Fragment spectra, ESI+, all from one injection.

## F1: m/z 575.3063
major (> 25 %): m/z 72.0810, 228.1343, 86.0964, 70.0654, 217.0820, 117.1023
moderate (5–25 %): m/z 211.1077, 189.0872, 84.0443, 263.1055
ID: Ion C24H43N6O10+, likely [M+H]+ of C24H42N6O10; structure open. This scan alone may not settle the call. Estimated probability 0.80. tR 1.7 min.
Fragment ions: 263.1055 = C18H15O2+; 228.1343 = C10H18N3O3+; 211.1077 = C10H15N2O3+; 117.1023 = C5H13N2O+; 86.0964 = C5H12N+; 84.0443 = C4H6NO+; 72.0810 = C4H10N+; 70.0654 = C4H8N+

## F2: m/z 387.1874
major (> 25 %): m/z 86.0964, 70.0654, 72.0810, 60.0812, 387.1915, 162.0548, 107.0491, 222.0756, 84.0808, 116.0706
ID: Low-mass fragments fit 116.0706 C5H10NO2+, 107.0491 C7H7O+, 86.0964 C5H12N+, 84.0808 C5H10N+, 72.0810 C4H10N+, 70.0654 C4H8N+, 60.0812 C3H10N+. Commonly read as 86.0964 (leucine or isoleucine immonium), 84.0808 (lysine or pipecolate immonium), 70.0654 (proline immonium), though other structures fit. Candidate ion formulas, none certain: C16H27N4O7+ 0.20. tR 1.7 min.

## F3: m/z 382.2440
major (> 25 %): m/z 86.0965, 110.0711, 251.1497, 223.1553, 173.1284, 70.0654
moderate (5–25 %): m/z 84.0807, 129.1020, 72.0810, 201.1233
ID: [M+H]+ of C18H31N5O4; a weak lead is CCC(C)C(NC(=O)C(Cc1cnc[nH]1)NC(=O)C(N)CC(C)C)C(=O)O or something close to it. Likely class: Polypeptides. Estimated probability 0.52. tR 1.8 min.
Fragment ions: 251.1497 = C12H19N4O2+; 223.1553 = C11H19N4O+; 201.1233 = C9H17N2O3+; 173.1284 = C8H17N2O2+; 129.1020 = C6H13N2O+; 110.0711 = C5H8N3+; 86.0965 = C5H12N+; 84.0807 = C5H10N+; 72.0810 = C4H10N+; 70.0654 = C4H8N+

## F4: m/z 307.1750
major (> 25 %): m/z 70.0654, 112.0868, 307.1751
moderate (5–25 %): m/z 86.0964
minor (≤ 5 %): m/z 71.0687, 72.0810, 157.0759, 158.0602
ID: Low-mass fragments fit 112.0868 C5H10N3+, 86.0964 C5H12N+, 70.0654 C4H8N+. Commonly read as 70.0654 (proline immonium), though other structures fit. Candidate ion formulas, none certain: C15H23N4O3+ 0.17. tR 1.8 min.

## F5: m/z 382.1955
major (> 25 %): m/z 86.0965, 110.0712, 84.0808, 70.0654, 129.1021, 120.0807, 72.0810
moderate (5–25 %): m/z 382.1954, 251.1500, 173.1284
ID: [M+H]+ of C18H27N3O6; a weak lead is Ile-Ser-Tyr, CCC(C)C(N)C(=O)NC(CO)C(=O)NC(Cc1ccc(O)cc1)C(=O)O or something close to it. Likely class: Polypeptides. Estimated probability 0.52. tR 1.8 min.
Candidates for C18H27N3O6 [M+H]+, with the chance of each: Ile-Ser-Tyr, CCC(C)C(N)C(=O)NC(CO)C(=O)NC(Cc1ccc(O)cc1)C(=O)O 14%; Leu-Ser-Tyr, CC(C)CC(N)C(=O)NC(CO)C(=O)NC(Cc1ccc(O)cc1)C(=O)O 4%; none of these 82%
Fragment ions: 382.1954 = precursor; 251.1500 = C11H23O6+; 173.1284 = C8H17N2O2+; 129.1021 = C6H13N2O+; 120.0807 = C8H10N+; 110.0712 = C5H8N3+; 86.0965 = C5H12N+; 84.0808 = C5H10N+; 72.0810 = C4H10N+; 70.0654 = C4H8N+

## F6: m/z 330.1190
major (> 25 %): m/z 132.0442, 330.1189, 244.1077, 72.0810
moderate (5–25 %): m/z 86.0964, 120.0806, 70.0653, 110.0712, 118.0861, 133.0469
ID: Low-mass fragments fit 120.0806 C8H10N+, 118.0861 C5H12NO2+, 86.0964 C5H12N+, 72.0810 C4H10N+, 70.0653 C4H8N+. Commonly read as 86.0964 (leucine or isoleucine immonium), though other structures fit. tR 1.8 min.

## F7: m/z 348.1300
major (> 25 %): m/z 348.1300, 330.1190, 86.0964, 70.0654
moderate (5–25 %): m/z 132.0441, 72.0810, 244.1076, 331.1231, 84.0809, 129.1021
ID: Neutral losses: H2O to 330.1190. Low-mass fragments fit 86.0964 C5H12N+, 84.0809 C5H10N+, 72.0810 C4H10N+, 70.0654 C4H8N+. Commonly read as 86.0964 (leucine or isoleucine immonium), 84.0809 (lysine or pipecolate immonium), 70.0654 (proline immonium), though other structures fit. tR 1.8 min.

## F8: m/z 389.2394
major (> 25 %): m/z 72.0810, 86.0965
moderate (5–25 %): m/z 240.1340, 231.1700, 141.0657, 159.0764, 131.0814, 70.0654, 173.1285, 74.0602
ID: Ion C17H33N4O6+, likely [M+H]+ of C17H32N4O6; structure open. This scan alone may not settle the call. Estimated probability 0.87. tR 1.8 min.
Fragment ions: 240.1340 = C11H18N3O3+; 231.1700 = C11H23N2O3+; 173.1285 = C8H17N2O2+; 159.0764 = C6H11N2O3+; 141.0657 = C6H9N2O2+; 131.0814 = C5H11N2O2+; 86.0965 = C5H12N+; 74.0602 = C3H8NO+; 72.0810 = C4H10N+; 70.0654 = C4H8N+

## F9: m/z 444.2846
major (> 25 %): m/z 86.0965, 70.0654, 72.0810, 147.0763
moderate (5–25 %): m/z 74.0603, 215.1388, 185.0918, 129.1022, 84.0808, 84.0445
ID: Low-mass fragments fit 147.0763 C5H11N2O3+, 129.1022 C6H13N2O+, 86.0965 C5H12N+, 84.0808 C5H10N+, 84.0445 C4H6NO+, 74.0603 C3H8NO+, 72.0810 C4H10N+, 70.0654 C4H8N+. Commonly read as 86.0965 (leucine or isoleucine immonium), 70.0654 (proline immonium), though other structures fit. Candidate ion formulas, none certain: C25H38N3O4+ 0.36. tR 1.8 min.

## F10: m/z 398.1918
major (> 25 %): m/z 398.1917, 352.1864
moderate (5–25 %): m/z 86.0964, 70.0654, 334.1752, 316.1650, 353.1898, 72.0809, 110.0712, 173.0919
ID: Tentative composition C18H28N3O7+. Estimated probability 0.72. tR 1.8 min.
Fragment ions: 398.1917 = precursor; 352.1864 = C17H26N3O5+ (loss of CH2O2); 334.1752 = C17H24N3O4+ (loss of CH2O2 + H2O); 316.1650 = C17H22N3O3+ (loss of CH6O4); 173.0919 = C7H13N2O3+; 110.0712 = C5H8N3+; 86.0964 = C5H12N+; 72.0809 = C4H10N+; 70.0654 = C4H8N+

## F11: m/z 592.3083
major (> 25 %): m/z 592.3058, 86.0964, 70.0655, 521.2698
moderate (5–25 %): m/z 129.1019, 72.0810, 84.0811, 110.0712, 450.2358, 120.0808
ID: Ion C25H43N7NaO8+, likely [M+Na]+ of C25H43N7O8; structure open. This ion alone may not settle the call. Estimated probability 0.75. tR 1.8 min.
Fragment ions: 592.3058 = precursor; 129.1019 = C6H13N2O+; 120.0808 = C8H10N+; 110.0712 = C5H8N3+; 86.0964 = C5H12N+; 84.0811 = C5H10N+; 72.0810 = C4H10N+; 70.0655 = C4H8N+

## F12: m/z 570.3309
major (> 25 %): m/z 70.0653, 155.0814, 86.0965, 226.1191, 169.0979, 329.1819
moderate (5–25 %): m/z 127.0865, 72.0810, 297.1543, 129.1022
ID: Low-mass fragments fit 129.1022 C6H13N2O+, 86.0965 C5H12N+, 72.0810 C4H10N+, 70.0653 C4H8N+. Commonly read as 86.0965 (leucine or isoleucine immonium), 70.0653 (proline immonium), though other structures fit. tR 1.8 min.

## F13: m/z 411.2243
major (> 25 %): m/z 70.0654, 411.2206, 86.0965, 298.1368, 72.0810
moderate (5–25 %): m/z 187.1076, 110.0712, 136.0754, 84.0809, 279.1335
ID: Low-mass fragments fit 86.0965 C5H12N+, 84.0809 C5H10N+, 72.0810 C4H10N+, 70.0654 C4H8N+. Commonly read as 86.0965 (leucine or isoleucine immonium), 84.0809 (lysine or pipecolate immonium), 70.0654 (proline immonium), though other structures fit. tR 1.8 min.

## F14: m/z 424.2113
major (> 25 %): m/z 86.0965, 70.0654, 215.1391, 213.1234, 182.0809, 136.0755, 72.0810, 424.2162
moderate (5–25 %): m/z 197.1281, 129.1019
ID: Low-mass fragments fit 86.0965 C5H12N+, 72.0810 C4H10N+, 70.0654 C4H8N+. Commonly read as 86.0965 (leucine or isoleucine immonium), 70.0654 (proline immonium), though other structures fit. tR 1.8 min.

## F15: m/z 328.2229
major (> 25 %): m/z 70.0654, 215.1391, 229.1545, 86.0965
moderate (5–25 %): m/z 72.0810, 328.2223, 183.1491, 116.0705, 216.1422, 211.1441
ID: [M+H]+ of C16H29N3O4; a weak lead is CCC(C)C(NC(=O)C1CCCN1C(=O)C(N)C(C)C)C(=O)O or something close to it. Likely class: Carboxylic acids and derivatives. Estimated probability 0.52. tR 1.8 min.
Candidates for C16H29N3O4 [M+H]+, with the chance of each: Ile-Pro-Val, CCC(C)C(N)C(=O)N1CCCC1C(=O)NC(C(=O)O)C(C)C 28%; Leu-Pro-Val, CC(C)CC(N)C(=O)N1CCCC1C(=O)NC(C(=O)O)C(C)C 10%; CCC(C)C(NC(=O)C1CCCN1C(=O)C(N)C(C)C)C(=O)O 3%; none of these 59%
Fragment ions: 328.2223 = precursor; 229.1545 = C11H21N2O3+ (loss of C5H9NO); 215.1391 = C10H19N2O3+; 211.1441 = C11H19N2O2+; 183.1491 = C10H19N2O+; 116.0705 = C5H10NO2+; 86.0965 = C5H12N+; 72.0810 = C4H10N+; 70.0654 = C4H8N+

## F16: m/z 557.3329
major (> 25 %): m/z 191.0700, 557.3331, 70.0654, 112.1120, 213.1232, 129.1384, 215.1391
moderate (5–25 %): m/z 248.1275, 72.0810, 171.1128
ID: Ion C30H45N4O6+, likely [M+H]+ of C30H44N4O6; structure open. This scan alone may not settle the call. Estimated probability 0.72. tR 1.9 min.
Fragment ions: 557.3331 = precursor; 248.1275 = C14H18NO3+; 215.1391 = C10H19N2O3+; 213.1232 = C10H17N2O3+; 191.0700 = C11H11O3+; 171.1128 = C8H15N2O2+; 129.1384 = C7H17N2+; 112.1120 = C7H14N+; 72.0810 = C4H10N+; 70.0654 = C4H8N+

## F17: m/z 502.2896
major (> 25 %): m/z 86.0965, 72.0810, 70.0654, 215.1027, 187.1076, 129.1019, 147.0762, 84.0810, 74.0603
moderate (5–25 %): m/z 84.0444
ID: Low-mass fragments fit 147.0762 C5H11N2O3+, 86.0965 C5H12N+, 84.0810 C5H10N+, 84.0444 C4H6NO+, 74.0603 C3H8NO+, 72.0810 C4H10N+, 70.0654 C4H8N+. Commonly read as 86.0965 (leucine or isoleucine immonium), 84.0810 (lysine or pipecolate immonium), 84.0444 (glutamate or glutamine fragment), though other structures fit. Candidate ion formulas, none certain: C27H40N3O6+ 0.17. tR 1.9 min.

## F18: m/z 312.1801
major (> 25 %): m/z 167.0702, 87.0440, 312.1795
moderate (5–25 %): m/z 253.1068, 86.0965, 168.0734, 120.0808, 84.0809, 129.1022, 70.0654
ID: Ion C16H26NO5+, likely [M]+ of C16H26NO5; structure open. Estimated probability 0.73. tR 1.9 min.
Fragment ions: 312.1795 = precursor; 253.1068 = C13H17O5+ (loss of C3H9N); 167.0702 = C9H11O3+; 120.0808 = C8H10N+; 87.0440 = C4H7O2+; 86.0965 = C5H12N+; 84.0809 = C5H10N+; 70.0654 = C4H8N+

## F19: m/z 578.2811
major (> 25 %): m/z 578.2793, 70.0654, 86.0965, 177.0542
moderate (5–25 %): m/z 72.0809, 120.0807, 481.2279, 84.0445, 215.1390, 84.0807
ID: Ion C25H41N5NaO9+, likely [M+Na]+ of C25H41N5O9; structure open. This scan alone may not settle the call. Estimated probability 0.82. tR 1.9 min.
Fragment ions: 578.2793 = precursor; 215.1390 = C10H19N2O3+; 177.0542 = C10H9O3+; 120.0807 = C8H10N+; 86.0965 = C5H12N+; 84.0807 = C5H10N+; 84.0445 = C4H6NO+; 72.0809 = C4H10N+; 70.0654 = C4H8N+

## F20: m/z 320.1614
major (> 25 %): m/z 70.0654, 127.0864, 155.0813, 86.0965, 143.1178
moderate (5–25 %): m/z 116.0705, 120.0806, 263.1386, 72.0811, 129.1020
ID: [M+H]+ of C16H21N3O4; a weak lead is Gly-Phe-Pro, NCC(=O)NC(Cc1ccccc1)C(=O)N1CCCC1C(=O)O or something close to it. Estimated probability 0.51. tR 1.9 min.
Candidates for C16H21N3O4 [M+H]+, with the chance of each: Gly-Phe-Pro, NCC(=O)NC(Cc1ccccc1)C(=O)N1CCCC1C(=O)O 34%; Gly-Pro-Phe, NCC(=O)N1CCCC1C(=O)NC(Cc1ccccc1)C(=O)O 15%; none of these 51%
Fragment ions: 263.1386 = C14H19N2O3+ (loss of C2H3NO); 155.0813 = C7H11N2O2+; 143.1178 = C7H15N2O+; 129.1020 = C6H13N2O+; 127.0864 = C6H11N2O+; 120.0806 = C8H10N+; 116.0705 = C5H10NO2+; 86.0965 = C5H12N+; 72.0811 = C4H10N+; 70.0654 = C4H8N+

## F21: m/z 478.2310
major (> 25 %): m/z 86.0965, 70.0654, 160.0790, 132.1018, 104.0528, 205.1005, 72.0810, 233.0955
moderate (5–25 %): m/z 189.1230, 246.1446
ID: Low-mass fragments fit 86.0965 C5H12N+, 72.0810 C4H10N+, 70.0654 C4H8N+. Commonly read as 86.0965 (leucine or isoleucine immonium), 70.0654 (proline immonium), though other structures fit. tR 1.9 min.

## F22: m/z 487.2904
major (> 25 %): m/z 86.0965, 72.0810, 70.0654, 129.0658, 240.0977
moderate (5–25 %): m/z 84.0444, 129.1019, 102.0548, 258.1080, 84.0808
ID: Low-mass fragments fit 129.0658 C5H9N2O2+, 102.0548 C4H8NO2+, 86.0965 C5H12N+, 84.0808 C5H10N+, 84.0444 C4H6NO+, 72.0810 C4H10N+, 70.0654 C4H8N+. Commonly read as 86.0965 (leucine or isoleucine immonium), 84.0808 (lysine or pipecolate immonium), 84.0444 (glutamate or glutamine fragment), though other structures fit. Candidate ion formulas, none certain: C26H39N4O5+ 0.14. tR 1.9 min.

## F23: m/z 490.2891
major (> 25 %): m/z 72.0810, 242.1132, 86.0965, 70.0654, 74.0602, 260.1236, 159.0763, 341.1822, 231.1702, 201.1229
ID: Low-mass fragments fit 159.0763 C6H11N2O3+, 86.0965 C5H12N+, 74.0602 C3H8NO+, 72.0810 C4H10N+, 70.0654 C4H8N+. Commonly read as 86.0965 (leucine or isoleucine immonium), 70.0654 (proline immonium), though other structures fit. tR 1.9 min.

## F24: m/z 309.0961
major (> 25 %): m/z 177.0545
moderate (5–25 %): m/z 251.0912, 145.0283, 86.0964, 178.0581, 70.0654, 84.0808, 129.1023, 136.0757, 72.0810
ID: Neutral losses: C5H8O4 to 177.0545. Low-mass fragments fit 136.0757 C8H10NO+, 129.1023 C6H13N2O+, 86.0964 C5H12N+, 84.0808 C5H10N+, 72.0810 C4H10N+, 70.0654 C4H8N+. Commonly read as 86.0964 (leucine or isoleucine immonium), though other structures fit. tR 1.9 min.

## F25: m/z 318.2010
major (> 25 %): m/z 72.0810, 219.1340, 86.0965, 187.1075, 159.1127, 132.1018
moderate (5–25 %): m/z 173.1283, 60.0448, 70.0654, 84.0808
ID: Ion C14H28N3O5+, likely [M+H]+ of C14H27N3O5; structure open. This scan alone may not settle the call. Estimated probability 0.82. tR 1.9 min.
Fragment ions: 219.1340 = C9H19N2O4+ (loss of C5H9NO); 187.1075 = C8H15N2O3+; 173.1283 = C8H17N2O2+; 159.1127 = C7H15N2O2+; 132.1018 = C6H14NO2+; 86.0965 = C5H12N+; 84.0808 = C5H10N+; 72.0810 = C4H10N+; 70.0654 = C4H8N+; 60.0448 = C2H6NO+

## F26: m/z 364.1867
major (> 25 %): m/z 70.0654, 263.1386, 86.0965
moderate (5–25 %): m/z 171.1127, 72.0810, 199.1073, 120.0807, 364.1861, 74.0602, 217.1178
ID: [M+H]+ of C18H25N3O5; probably Thr-Pro-Phe, CC(O)C(N)C(=O)N1CCCC1C(=O)NC(Cc1ccccc1)C(=O)O or a near isomer. Likely class: Polypeptides. Estimated probability 0.73. tR 1.9 min.
Candidates for C18H25N3O5 [M+H]+, with the chance of each: Thr-Pro-Phe, CC(O)C(N)C(=O)N1CCCC1C(=O)NC(Cc1ccccc1)C(=O)O 73%; none of these 27%
Fragment ions: 364.1861 = precursor; 263.1386 = C14H19N2O3+; 217.1178 = C9H17N2O4+; 199.1073 = C9H15N2O3+; 171.1127 = C8H15N2O2+; 120.0807 = C8H10N+; 86.0965 = C5H12N+; 74.0602 = C3H8NO+; 72.0810 = C4H10N+; 70.0654 = C4H8N+

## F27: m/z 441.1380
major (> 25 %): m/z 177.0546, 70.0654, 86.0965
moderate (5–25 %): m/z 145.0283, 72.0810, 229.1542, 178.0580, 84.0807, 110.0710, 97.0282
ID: Low-mass fragments fit 110.0710 C5H8N3+, 86.0965 C5H12N+, 84.0807 C5H10N+, 72.0810 C4H10N+, 70.0654 C4H8N+. Commonly read as 86.0965 (leucine or isoleucine immonium), 70.0654 (proline immonium), though other structures fit. tR 1.9 min.

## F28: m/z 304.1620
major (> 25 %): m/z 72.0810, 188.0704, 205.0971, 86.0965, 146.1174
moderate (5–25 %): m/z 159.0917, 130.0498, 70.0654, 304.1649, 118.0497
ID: Low-mass fragments fit 130.0498 C5H8NO3+, 118.0497 C4H8NO3+, 86.0965 C5H12N+, 72.0810 C4H10N+, 70.0654 C4H8N+. Commonly read as 86.0965 (leucine or isoleucine immonium), 70.0654 (proline immonium), though other structures fit. tR 1.9 min.

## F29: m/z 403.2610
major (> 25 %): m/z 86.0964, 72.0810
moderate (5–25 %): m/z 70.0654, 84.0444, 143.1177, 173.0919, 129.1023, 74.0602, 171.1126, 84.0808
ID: Low-mass fragments fit 173.0919 C7H13N2O3+, 129.1023 C6H13N2O+, 86.0964 C5H12N+, 84.0808 C5H10N+, 84.0444 C4H6NO+, 74.0602 C3H8NO+, 72.0810 C4H10N+, 70.0654 C4H8N+. Commonly read as 86.0964 (leucine or isoleucine immonium), 70.0654 (proline immonium), though other structures fit. Candidate ion formulas, none certain: C20H39N2O4S+ 0.21. tR 1.9 min.

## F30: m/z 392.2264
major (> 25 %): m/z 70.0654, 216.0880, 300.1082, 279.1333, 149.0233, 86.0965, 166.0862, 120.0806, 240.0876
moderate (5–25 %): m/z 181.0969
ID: Low-mass fragments fit 120.0806 C8H10N+, 86.0965 C5H12N+, 70.0654 C4H8N+. Commonly read as 120.0806 (phenylalanine immonium), 86.0965 (leucine or isoleucine immonium), 70.0654 (proline immonium), though other structures fit. tR 2.0 min.

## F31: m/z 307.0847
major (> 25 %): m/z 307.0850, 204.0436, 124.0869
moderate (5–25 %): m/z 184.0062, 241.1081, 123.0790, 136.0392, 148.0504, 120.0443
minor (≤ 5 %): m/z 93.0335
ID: Likely Cc1cc(C)nc(NS(=O)(=O)c2ccc(NC=O)cc2)n1 (C13H14N4O3S, [M+H]+). Likely class: Benzene and substituted derivatives. Estimated probability 0.73. tR 2.0 min.
Candidates for C13H14N4O3S [M+H]+, with the chance of each: Cc1cc(C)nc(NS(=O)(=O)c2ccc(NC=O)cc2)n1 73%; none of these 27%
Fragment ions: 307.0850 = precursor; 241.1081 = C13H13N4O+ (loss of H2O2S); 204.0436 = C6H10N3O3S+; 184.0062 = C7H6NO3S+ (*S(=O)(=O)c1ccc(NC=O)cc1); 148.0504 = C7H6N3O+; 136.0392 = C7H6NO2+; 124.0869 = C6H10N3+ (*Nc1nc(C)cc(C)n1); 123.0790 = C6H9N3+•; 120.0443 = C7H6NO+ (*c1ccc(NC=O)cc1); 93.0335 = C6H5O+

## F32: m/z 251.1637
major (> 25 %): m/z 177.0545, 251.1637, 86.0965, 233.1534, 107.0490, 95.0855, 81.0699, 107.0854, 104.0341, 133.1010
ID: Neutral losses: H2O to 233.1534. Low-mass fragments fit 133.1010 C10H13+, 107.0854 C8H11+, 95.0855 C7H11+, 86.0965 C5H12N+, 81.0699 C6H9+. Commonly read as 86.0965 (leucine or isoleucine immonium), though other structures fit. tR 2.0 min.

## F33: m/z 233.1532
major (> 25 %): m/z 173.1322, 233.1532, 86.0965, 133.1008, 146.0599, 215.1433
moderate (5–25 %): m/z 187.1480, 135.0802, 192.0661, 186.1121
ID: Neutral losses: H2O to 215.1433, CH2O2 to 187.1480, C2H4O2 to 173.1322. Low-mass fragments fit 173.1322 C13H17+, 133.1008 C10H13+, 86.0965 C5H12N+. Commonly read as 86.0965 (leucine or isoleucine immonium), though other structures fit. tR 2.0 min.

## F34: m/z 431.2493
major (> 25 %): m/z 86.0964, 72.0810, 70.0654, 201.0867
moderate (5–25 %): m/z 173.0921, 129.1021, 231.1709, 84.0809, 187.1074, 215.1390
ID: [M+H]+ of C19H34N4O7; a weak lead is CCC(C)C(N)C(=O)NC(C)C(=O)NC(C(=O)NC(CCC(=O)O)C(=O)O)C(C)C or something close to it. Estimated probability 0.51. tR 2.0 min.
Fragment ions: 231.1709 = C11H23N2O3+; 215.1390 = C10H19N2O3+; 201.0867 = C8H13N2O4+; 187.1074 = C8H15N2O3+; 173.0921 = C7H13N2O3+; 129.1021 = C6H13N2O+; 86.0964 = C5H12N+; 84.0809 = C5H10N+; 72.0810 = C4H10N+; 70.0654 = C4H8N+

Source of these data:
Species: Mus musculus
MS platform: Q Exactive
Material: feces
Strain: C57BL/6N
Method: C18 UHPLC, Q Exactive, positive mode
Study: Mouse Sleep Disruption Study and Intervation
Tags: Sleep Disruption
